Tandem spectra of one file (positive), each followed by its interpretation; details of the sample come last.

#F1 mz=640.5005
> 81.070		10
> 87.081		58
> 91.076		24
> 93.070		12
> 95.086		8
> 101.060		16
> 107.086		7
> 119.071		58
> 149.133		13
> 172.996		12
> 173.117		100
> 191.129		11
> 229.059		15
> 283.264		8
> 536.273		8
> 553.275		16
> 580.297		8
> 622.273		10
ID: By mass alone: 173.117 C9H17O3+, 149.133 C11H17+, 119.071 C5H11O3+, 107.086 C8H11+, 101.060 C5H9O2+, 95.086 C7H11+, 93.070 C7H9+, 91.076 C4H11O2+, 87.081 C5H11O+, 81.070 C6H9+. No formula scored well. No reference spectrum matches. It comes off at 11.4 min.

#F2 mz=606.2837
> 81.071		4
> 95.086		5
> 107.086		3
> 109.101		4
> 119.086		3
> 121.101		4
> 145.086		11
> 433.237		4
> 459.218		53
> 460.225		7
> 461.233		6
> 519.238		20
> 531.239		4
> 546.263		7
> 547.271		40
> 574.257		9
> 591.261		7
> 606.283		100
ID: Neutral losses: CH4O to 574.257, C2H4O2 to 546.263. By mass alone: 145.086 C7H13O3+, 121.101 C9H13+, 119.086 C9H11+, 109.101 C8H13+, 107.086 C8H11+, 95.086 C7H11+. No formula scored well. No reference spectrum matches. It comes off at 11.6 min.

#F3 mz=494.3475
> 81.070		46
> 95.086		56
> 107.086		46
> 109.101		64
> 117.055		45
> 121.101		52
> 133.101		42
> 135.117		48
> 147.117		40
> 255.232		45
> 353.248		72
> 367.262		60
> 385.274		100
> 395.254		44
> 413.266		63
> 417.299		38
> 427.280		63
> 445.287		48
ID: Ion formula probably C28H48NO6+. Estimated probability 0.65. It comes off at 11.3 min.
Fragment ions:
  81.070 C6H9+
  95.086 C7H11+
  107.086 C8H11+
  109.101 C8H13+
  117.055 C5H9O3+
  121.101 C9H13+
  133.101 C10H13+
  135.117 C10H15+
  147.117 C11H15+
  255.232 C16H31O2+
  385.274 C25H37O3+

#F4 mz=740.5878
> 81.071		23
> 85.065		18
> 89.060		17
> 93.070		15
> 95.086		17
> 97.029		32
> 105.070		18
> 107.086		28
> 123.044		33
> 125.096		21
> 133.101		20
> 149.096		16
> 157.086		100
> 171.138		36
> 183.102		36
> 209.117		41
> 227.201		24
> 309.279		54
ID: By mass alone: 171.138 C10H19O2+, 157.086 C8H13O3+, 149.096 C10H13O+, 133.101 C10H13+, 125.096 C8H13O+, 123.044 C7H7O2+, 107.086 C8H11+, 105.070 C8H9+, 97.029 C5H5O2+, 95.086 C7H11+, 93.070 C7H9+, 89.060 C4H9O2+, 85.065 C5H9O+. No formula scored well. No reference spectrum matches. It comes off at 11.5 min.

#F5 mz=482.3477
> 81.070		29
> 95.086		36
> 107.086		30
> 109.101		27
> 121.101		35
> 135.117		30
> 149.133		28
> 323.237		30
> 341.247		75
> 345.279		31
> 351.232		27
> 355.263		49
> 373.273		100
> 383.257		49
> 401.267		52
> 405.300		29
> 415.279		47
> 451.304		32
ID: Ion formula probably C27H48NO6+. Estimated probability 0.67. It comes off at 11.3 min.
Fragment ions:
  81.070 C6H9+
  95.086 C7H11+
  107.086 C8H11+
  109.101 C8H13+
  121.101 C9H13+
  135.117 C10H15+
  149.133 C11H17+
  345.279 C23H37O2+
  351.232 C24H31O2+
  355.263 C24H35O2+
  373.273 C24H37O3+
  405.300 C25H41O4+ (loss of C2H7NO2)

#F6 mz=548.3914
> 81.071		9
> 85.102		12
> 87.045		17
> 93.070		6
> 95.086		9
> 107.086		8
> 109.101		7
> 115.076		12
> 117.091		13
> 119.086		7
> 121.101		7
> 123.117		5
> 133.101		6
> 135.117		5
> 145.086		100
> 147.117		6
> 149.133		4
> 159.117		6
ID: By mass alone: 159.117 C12H15+, 147.117 C11H15+, 145.086 C7H13O3+, 135.117 C10H15+, 133.101 C10H13+, 123.117 C9H15+, 121.101 C9H13+, 119.086 C9H11+, 117.091 C6H13O2+, 115.076 C6H11O2+, 109.101 C8H13+, 107.086 C8H11+, 95.086 C7H11+, 93.070 C7H9+, 87.045 C4H7O2+, 85.102 C6H13+. No formula scored well. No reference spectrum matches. It comes off at 11.3 min.

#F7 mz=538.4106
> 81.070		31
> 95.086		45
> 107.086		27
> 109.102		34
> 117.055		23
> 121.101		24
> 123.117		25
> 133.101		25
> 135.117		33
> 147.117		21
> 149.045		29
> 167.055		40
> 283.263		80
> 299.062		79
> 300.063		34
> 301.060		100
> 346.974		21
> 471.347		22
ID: By mass alone: 149.045 C5H9O5+, 147.117 C11H15+, 135.117 C10H15+, 133.101 C10H13+, 123.117 C9H15+, 121.101 C9H13+, 117.055 C5H9O3+, 109.102 C8H13+, 107.086 C8H11+, 95.086 C7H11+. No formula scored well. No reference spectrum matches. It comes off at 11.6 min.

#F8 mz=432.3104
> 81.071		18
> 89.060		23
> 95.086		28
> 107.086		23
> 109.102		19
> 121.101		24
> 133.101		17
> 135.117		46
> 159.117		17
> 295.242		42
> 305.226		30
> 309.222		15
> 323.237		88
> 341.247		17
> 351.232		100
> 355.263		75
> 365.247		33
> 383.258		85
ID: Ion C26H42NO4+, likely [M+NH4]+ of C26H38O4; structure open. Estimated probability 0.86. It comes off at 11.2 min.
Fragment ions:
  81.071 C6H9+
  95.086 C7H11+
  107.086 C8H11+
  109.102 C8H13+
  121.101 C9H13+
  133.101 C10H13+
  135.117 C10H15+
  159.117 C12H15+
  295.242 C22H31+
  305.226 C23H29+
  323.237 C23H31O+
  341.247 C23H33O2+ (loss of C3H9NO2)
  351.232 C24H31O2+ (loss of C2H11NO2)
  355.263 C24H35O2+ (loss of C2H7NO2)
  365.247 C25H33O2+ (loss of CH9NO2)
  383.258 C25H35O3+ (loss of CH7NO)

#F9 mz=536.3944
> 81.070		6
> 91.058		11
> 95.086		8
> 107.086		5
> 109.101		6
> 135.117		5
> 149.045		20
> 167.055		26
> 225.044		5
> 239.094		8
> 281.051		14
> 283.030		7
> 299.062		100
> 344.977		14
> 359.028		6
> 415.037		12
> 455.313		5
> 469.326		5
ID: By mass alone: 149.045 C5H9O5+, 135.117 C10H15+, 109.101 C8H13+, 95.086 C7H11+. No formula scored well. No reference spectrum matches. It comes off at 11.6 min.

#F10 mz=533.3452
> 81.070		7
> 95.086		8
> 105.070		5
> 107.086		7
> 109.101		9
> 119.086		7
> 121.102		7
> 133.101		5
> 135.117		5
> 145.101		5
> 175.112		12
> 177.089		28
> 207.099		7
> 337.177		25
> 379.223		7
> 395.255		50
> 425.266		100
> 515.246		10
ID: Ion formula probably C29H50NaO7+. Another ion of the same compound would help confirm this. It comes off at 11.3 min.

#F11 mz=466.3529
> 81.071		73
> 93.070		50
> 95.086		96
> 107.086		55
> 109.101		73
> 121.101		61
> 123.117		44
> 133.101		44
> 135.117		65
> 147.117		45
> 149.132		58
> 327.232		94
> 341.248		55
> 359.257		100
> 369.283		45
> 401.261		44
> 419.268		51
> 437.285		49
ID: Ion formula probably C27H48NO5+. This spectrum alone may not be enough to confirm it. Estimated probability 0.61. It comes off at 11.3 min.
Fragment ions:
  81.071 C6H9+
  93.070 C7H9+
  95.086 C7H11+
  107.086 C8H11+
  109.101 C8H13+
  121.101 C9H13+
  123.117 C9H15+
  133.101 C10H13+
  135.117 C10H15+
  147.117 C11H15+
  149.132 C11H17+

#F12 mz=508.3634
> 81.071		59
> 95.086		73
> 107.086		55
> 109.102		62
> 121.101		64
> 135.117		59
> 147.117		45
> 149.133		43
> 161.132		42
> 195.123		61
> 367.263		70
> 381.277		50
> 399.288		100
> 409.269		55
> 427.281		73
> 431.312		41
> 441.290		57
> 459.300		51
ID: By mass alone: 161.132 C12H17+, 149.133 C11H17+, 147.117 C11H15+, 135.117 C10H15+, 121.101 C9H13+, 109.102 C8H13+, 107.086 C8H11+, 95.086 C7H11+. No formula scored well. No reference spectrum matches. It comes off at 11.5 min.

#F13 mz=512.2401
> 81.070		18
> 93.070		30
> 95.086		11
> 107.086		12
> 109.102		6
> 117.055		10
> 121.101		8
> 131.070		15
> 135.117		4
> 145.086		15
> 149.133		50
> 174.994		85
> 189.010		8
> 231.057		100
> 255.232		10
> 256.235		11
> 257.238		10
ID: By mass alone: 149.133 C11H17+, 145.086 C7H13O3+, 131.070 C6H11O3+, 121.101 C9H13+, 117.055 C5H9O3+, 109.102 C8H13+, 107.086 C8H11+, 95.086 C7H11+, 93.070 C7H9+. Candidate ion formulas, none certain: C22H39N3NaO7S+, score 0.13. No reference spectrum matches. It comes off at 11.0 min.

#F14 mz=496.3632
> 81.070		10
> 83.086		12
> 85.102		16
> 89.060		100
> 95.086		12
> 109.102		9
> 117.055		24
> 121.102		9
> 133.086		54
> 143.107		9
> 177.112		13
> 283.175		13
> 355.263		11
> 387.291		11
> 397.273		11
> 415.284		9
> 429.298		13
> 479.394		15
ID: Ion C28H50NO6+, likely [M+NH4]+ of C28H46O6; structure open. Estimated probability 0.84. It comes off at 11.2 min.
Fragment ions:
  81.070 C6H9+
  83.086 C6H11+
  85.102 C6H13+
  95.086 C7H11+
  109.102 C8H13+
  117.055 C5H9O3+
  121.102 C9H13+
  143.107 C8H15O2+
  387.291 C25H39O3+
  397.273 C26H37O3+ (loss of C2H13NO3)
  415.284 C26H39O4+ (loss of C2H11NO2)

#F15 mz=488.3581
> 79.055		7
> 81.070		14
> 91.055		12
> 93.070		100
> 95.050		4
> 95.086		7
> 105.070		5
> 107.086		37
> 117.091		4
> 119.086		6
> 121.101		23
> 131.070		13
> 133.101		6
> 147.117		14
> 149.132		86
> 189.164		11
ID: Ion formula probably C26H50NO7+. Estimated probability 0.75. It comes off at 11.1 min.
Fragment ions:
  79.055 C6H7+
  81.070 C6H9+
  91.055 C7H7+
  93.070 C7H9+
  95.050 C6H7O+
  95.086 C7H11+
  105.070 C8H9+
  107.086 C8H11+
  117.091 C6H13O2+
  119.086 C9H11+
  121.101 C9H13+
  131.070 C6H11O3+
  133.101 C10H13+
  147.117 C11H15+
  149.132 C11H17+
  189.164 C14H21+

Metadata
Source given for the study: environmental samples
Mass spectrometer: Q Exactive
Preparation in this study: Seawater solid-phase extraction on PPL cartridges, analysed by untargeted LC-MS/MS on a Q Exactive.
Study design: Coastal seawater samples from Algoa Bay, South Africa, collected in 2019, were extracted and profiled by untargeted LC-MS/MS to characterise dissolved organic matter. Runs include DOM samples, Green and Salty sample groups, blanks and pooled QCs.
Material: coastal sea water DOM
Extract: PPL solid-phase extraction
Title: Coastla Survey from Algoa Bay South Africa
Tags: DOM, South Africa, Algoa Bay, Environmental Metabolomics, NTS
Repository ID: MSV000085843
